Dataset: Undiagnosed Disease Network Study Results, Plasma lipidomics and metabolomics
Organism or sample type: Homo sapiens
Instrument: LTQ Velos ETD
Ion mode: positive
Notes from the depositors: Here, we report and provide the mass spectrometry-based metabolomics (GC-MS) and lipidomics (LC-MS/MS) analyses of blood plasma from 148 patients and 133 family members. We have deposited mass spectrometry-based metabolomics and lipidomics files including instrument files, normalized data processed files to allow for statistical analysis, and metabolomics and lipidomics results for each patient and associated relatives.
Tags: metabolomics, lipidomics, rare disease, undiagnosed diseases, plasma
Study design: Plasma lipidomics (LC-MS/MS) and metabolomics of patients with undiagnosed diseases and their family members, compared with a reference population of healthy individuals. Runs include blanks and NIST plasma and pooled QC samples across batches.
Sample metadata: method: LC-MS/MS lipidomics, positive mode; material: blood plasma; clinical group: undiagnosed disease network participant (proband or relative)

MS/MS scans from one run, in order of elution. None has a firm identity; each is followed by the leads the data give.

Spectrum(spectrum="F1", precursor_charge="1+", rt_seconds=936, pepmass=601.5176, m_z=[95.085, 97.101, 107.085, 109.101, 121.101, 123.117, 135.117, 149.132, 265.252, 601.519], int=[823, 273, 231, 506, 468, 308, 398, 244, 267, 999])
Peaks explained: 135.117 C10H15+, 121.101 C9H13+, 109.101 C8H13+, 95.085 C7H11+. Ion C39H69O4+, likely [M+H-H2O]+ of C39H70O5; structure open. Estimated probability 0.84.

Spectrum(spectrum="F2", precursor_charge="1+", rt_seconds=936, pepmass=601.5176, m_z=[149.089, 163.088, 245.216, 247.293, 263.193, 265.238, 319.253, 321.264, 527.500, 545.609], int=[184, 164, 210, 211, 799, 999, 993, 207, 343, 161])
Best ion formula, uncertain: C39H69O4+. A better scan would help confirm this. Some main peaks are unassigned, so the spectrum may be mixed.

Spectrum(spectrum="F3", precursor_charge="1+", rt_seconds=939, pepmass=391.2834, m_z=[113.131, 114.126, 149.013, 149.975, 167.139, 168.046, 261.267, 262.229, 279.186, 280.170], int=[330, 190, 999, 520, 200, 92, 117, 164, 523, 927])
Best ion formula, uncertain: C24H39O4+. A better scan would help confirm this. Some main peaks are unassigned, so the spectrum may be mixed.

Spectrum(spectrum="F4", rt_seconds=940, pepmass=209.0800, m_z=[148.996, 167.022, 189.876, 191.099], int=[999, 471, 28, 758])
Best ion formula, uncertain: C11H13O4+. Some main peaks are unassigned, so the spectrum may be mixed.

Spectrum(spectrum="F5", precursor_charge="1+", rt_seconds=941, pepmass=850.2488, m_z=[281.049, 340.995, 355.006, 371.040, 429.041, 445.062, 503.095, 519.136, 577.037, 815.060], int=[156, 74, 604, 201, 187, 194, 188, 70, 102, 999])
Likely siloxane background ion. A better scan would help confirm this. Estimated probability 0.93.

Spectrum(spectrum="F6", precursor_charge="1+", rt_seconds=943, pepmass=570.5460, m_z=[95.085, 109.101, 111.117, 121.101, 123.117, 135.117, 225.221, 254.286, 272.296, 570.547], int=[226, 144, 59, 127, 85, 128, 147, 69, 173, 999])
Low-mass fragments fit 135.117 C10H15+, 123.117 C9H15+, 121.101 C9H13+, 109.101 C8H13+, 95.085 C7H11+. No confident formula. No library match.

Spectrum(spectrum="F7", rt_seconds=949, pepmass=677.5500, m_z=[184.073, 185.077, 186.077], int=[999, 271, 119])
Likely inorganic or metal-containing ion. A better scan would help confirm this. Estimated probability 0.76.

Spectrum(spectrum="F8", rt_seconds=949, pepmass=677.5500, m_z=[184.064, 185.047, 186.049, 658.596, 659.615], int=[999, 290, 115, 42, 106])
Likely inorganic or metal-containing ion. A better scan would help confirm this. Estimated probability 0.76.
